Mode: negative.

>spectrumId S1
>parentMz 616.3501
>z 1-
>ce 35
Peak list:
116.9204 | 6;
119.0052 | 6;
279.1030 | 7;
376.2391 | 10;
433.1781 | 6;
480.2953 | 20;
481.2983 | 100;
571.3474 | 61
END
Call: Candidate ion formulas, none certain: C31H54NO9S- (score 0.23, explains 93%). RT 90 s.

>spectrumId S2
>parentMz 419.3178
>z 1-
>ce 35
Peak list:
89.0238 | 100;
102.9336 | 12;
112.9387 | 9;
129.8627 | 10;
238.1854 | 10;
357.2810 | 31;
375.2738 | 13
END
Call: Candidate ion formulas, none certain: C26H43O4- (score 0.53, explains 49%). If right, neutral C26H44O4, [M-H]-. If C26H43O4-: fragments: 357.2810 C24H37O2-, 89.0238 C3H5O3-. RT 91 s.

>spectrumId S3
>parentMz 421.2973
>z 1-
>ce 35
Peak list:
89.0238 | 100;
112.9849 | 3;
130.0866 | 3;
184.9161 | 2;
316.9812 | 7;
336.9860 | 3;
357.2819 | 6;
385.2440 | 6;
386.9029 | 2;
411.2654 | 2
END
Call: Candidate ion formulas, none certain: C25H41O5- (score 0.41, explains 44%). RT 94 s.

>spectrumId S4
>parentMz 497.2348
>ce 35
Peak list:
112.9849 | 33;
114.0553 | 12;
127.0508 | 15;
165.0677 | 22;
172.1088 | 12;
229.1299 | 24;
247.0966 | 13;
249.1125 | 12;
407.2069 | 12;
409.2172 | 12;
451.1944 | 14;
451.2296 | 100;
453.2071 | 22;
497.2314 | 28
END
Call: Losses from the precursor: CH2O2 to 451.2296, C2H6O to 451.1944. RT 98 s.

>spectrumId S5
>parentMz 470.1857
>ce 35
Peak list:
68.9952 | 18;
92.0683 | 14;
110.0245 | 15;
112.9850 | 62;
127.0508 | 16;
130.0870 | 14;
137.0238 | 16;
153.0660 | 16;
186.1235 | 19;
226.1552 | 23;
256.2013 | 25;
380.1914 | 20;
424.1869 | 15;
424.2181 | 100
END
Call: No annotation. RT 99 s.

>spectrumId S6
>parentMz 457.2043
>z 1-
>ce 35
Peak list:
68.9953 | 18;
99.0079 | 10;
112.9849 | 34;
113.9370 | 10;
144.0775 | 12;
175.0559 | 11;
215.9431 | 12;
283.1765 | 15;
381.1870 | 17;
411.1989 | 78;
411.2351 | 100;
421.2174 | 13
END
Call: Losses from the precursor: CH2O2 to 411.1989. The spectrum may be mixed. RT 99 s.

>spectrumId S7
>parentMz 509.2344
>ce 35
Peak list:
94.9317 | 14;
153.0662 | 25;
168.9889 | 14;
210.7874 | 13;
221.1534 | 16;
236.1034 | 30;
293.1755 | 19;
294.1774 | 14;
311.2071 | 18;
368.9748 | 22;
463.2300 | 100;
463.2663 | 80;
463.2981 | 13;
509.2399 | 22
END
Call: Losses from the precursor: CH2O2 to 463.2300. The spectrum may be mixed. RT 101 s.

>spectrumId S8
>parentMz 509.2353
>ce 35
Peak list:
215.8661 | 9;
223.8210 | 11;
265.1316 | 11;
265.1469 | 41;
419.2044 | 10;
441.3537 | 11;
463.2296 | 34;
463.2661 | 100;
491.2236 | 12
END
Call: Losses from the precursor: CH2O2 to 463.2296. Candidate ion formulas, none certain: C28H34FN4O2S- (score 0.18, explains 77%). The spectrum may be mixed. RT 104 s.

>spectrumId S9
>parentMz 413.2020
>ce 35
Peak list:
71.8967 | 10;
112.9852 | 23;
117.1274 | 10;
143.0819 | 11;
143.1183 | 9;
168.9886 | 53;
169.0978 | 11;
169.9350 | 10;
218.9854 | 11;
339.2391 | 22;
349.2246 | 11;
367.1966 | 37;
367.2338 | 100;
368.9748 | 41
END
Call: Losses from the precursor: CH2O2 to 367.1966. The spectrum may be mixed. RT 106 s.

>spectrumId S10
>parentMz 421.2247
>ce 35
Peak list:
80.9646 | 84 (HO3S-);
85.0686 | 3;
89.0239 | 7 (C3H5O3-);
113.0405 | 3;
129.0284 | 3;
161.0394 | 3;
169.1653 | 4;
178.8484 | 3;
179.2293 | 3;
345.1914 | 6 (C17H29O7- loss of C3H8S);
357.2627 | 14 (C20H37O5- loss of O2S);
375.1679 | 4;
375.2730 | 78;
421.2249 | 100 (precursor)
END
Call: C20H37O7S-; most likely C20H38O7S as [M-H]-. No structure assigned. The spectrum may be mixed. RT 106 s.
Candidates for C20H38O7S [M-H]-, with the chance of each: Docusate, CCCCC(CC)COC(=O)CC(C(=O)OCC(CC)CCCC)S(=O)(=O)O (0.26) | 1,4-dioctoxy-1,4-dioxobutane-2-sulfonic acid, CCCCCCCCOC(=O)CC(C(=O)OCCCCCCCC)S(=O)(=O)O (0.10) | 2,3-bis(2-ethylhexyl)-2-sulfobutanedioic acid, CCCCC(CC)CC(C(=O)O)C(CC(CC)CCCC)(C(=O)O)S(=O)(=O)O (0.08) | none of these (0.56)

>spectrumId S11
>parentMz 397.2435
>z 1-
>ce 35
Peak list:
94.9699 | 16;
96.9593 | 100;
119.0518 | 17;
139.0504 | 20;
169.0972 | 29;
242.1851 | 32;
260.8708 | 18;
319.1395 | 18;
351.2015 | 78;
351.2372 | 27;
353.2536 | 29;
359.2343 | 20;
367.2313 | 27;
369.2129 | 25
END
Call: Losses from the precursor: C2H6O to 351.2015. The spectrum may be mixed. RT 108 s.

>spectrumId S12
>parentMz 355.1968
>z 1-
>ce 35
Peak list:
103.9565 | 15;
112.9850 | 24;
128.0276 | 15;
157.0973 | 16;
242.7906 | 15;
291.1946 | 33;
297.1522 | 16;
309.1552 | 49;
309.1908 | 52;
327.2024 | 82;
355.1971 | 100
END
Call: Losses from the precursor: CO to 327.2024, CH2O2 to 309.1908, C2H6O to 309.1552. Candidate ion formulas, none certain: C16H27N4O5- (score 0.11, explains 69%). RT 109 s.

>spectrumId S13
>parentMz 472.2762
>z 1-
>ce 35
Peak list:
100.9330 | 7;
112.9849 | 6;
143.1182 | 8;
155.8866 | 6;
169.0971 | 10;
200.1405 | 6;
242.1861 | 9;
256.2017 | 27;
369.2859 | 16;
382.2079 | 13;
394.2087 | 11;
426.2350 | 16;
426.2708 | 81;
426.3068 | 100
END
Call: Losses from the precursor: CH2O2 to 426.2708. The spectrum may be mixed. RT 109 s.

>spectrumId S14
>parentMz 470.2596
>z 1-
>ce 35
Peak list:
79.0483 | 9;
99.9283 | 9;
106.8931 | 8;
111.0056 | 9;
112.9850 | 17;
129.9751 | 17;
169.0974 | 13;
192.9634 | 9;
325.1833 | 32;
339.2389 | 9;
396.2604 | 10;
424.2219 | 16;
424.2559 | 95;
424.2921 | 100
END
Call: Losses from the precursor: CH2O2 to 424.2559, C2H2O3 to 396.2604. RT 110 s.

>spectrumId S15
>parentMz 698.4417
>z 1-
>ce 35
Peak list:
86.9562 | 26;
178.0804 | 25;
218.1276 | 24;
305.2958 | 30 (C20H37N2-);
311.1687 | 51;
325.1852 | 72;
373.0064 | 25;
387.3709 | 27;
608.4162 | 100
END
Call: C33H60N7O9-; most likely C32H59N7O7 as [M+HCOO]-. No structure assigned. A better scan would help confirm this. RT 113 s.

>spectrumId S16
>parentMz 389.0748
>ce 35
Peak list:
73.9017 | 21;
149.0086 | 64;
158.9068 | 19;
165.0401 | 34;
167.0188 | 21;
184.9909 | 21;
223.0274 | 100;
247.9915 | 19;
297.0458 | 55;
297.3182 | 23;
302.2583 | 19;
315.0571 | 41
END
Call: Candidate ion formulas, none certain: C14H18N2O9P- (score 0.36, explains 74%). RT 115 s.

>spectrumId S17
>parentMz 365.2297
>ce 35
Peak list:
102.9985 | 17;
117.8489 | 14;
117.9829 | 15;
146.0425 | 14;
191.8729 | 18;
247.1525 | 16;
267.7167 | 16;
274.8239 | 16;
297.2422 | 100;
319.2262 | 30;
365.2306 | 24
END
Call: Candidate ion formulas, none certain: C21H33O5- (score 0.22, explains 41%). RT 116 s.

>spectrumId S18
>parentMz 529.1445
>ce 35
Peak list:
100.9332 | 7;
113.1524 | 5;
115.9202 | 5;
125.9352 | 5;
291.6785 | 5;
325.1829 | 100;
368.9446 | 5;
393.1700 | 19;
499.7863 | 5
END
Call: Candidate ion formulas, none certain: C25H25N2O11- (score 0.09, explains 48%). RT 118 s.

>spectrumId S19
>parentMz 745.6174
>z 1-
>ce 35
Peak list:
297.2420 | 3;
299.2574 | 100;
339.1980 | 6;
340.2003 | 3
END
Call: Candidate ion formulas, none certain: C42H86N2O6P- (score 0.15, explains 78%). RT 118 s.

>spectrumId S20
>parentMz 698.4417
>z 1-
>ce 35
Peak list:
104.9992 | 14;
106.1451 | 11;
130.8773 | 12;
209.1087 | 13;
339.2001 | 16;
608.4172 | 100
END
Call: Composition C33H60N7O9-; not identified further. A better scan would help confirm this. RT 119 s.

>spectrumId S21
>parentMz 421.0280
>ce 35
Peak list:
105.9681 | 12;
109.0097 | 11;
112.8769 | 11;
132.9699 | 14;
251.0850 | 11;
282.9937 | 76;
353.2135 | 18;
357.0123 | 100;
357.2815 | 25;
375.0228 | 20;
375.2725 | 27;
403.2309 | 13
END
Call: Losses from the precursor: CH2O2 + H2O to 357.0123. The spectrum may be mixed. RT 121 s.

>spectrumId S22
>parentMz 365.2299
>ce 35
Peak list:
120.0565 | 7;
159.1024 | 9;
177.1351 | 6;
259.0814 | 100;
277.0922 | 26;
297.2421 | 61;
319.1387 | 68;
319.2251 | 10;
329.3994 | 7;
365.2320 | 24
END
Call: Likely metal adduct ion. The spectrum may be mixed. RT 121 s.

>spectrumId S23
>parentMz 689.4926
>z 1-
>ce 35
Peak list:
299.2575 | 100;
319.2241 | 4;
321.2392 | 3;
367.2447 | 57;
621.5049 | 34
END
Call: Candidate ion formulas, none certain: C41H69O8- (score 0.17, explains 82%). RT 123 s.

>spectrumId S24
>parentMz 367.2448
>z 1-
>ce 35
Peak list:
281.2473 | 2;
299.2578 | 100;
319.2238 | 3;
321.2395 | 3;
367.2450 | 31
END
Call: Candidate ion formulas, none certain: C21H35O5- (score 0.74, explains 100%). If right, neutral C21H36O5, [M-H]-. RT 124 s.

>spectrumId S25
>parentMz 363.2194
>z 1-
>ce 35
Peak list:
61.9878 | 16;
209.2217 | 2;
255.2094 | 2;
255.2317 | 100 (C16H31O2-);
349.8611 | 2;
363.2198 | 50 (precursor)
END
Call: Best ion formula, uncertain: C18H35O5S-. A better scan would help confirm this. RT 128 s.

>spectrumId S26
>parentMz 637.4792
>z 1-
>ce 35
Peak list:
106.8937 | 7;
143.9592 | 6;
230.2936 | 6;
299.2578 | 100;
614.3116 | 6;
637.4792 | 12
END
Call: Candidate ion formulas, none certain: C36H65N2O7- (score 0.13, explains 50%); C41H65O5- (score 0.10, explains 50%). RT 129 s.

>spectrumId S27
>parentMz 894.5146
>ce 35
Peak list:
94.9937 | 43;
95.1262 | 50;
161.1862 | 72;
175.1219 | 82 (C11H15N2-);
272.0875 | 89;
292.8206 | 98;
325.8806 | 94;
357.0853 | 88;
368.2487 | 98;
876.5014 | 100 (C41H69F3N7O10- loss of H2O)
END
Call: Best ion formula, uncertain: C41H71F3N7O11-. This ion alone may not settle the call. RT 130 s.

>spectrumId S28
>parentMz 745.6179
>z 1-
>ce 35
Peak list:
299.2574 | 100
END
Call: Candidate ion formulas, none certain: C42H86N2O6P- (score 0.11, explains 77%). RT 131 s.

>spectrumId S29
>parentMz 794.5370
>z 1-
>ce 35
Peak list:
86.0354 | 6;
138.1662 | 12;
149.9974 | 11;
171.9150 | 12;
210.1491 | 13 (C12H20NO2-);
232.2248 | 12 (C9H26N7-);
247.1398 | 17 (C9H19N4O4-);
249.2513 | 13;
264.1775 | 13 (C8H22N7O3-);
748.5305 | 100 (C39H70N7O7- loss of CH2O2)
END
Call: Composition C40H72N7O9-; not identified further. Class: Carboxylic acids and derivatives. A better scan would help confirm this. RT 131 s.

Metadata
Organism: Homo sapiens
Acquired on: Obitrap ID-X Tribrid
Time: 834 days post-mortem
Clinical group: deceased body donor
Method: HILIC, negative ESI, metabolomics
Decomposition stage: Skeletonised
Material: tibial bone
Dataset: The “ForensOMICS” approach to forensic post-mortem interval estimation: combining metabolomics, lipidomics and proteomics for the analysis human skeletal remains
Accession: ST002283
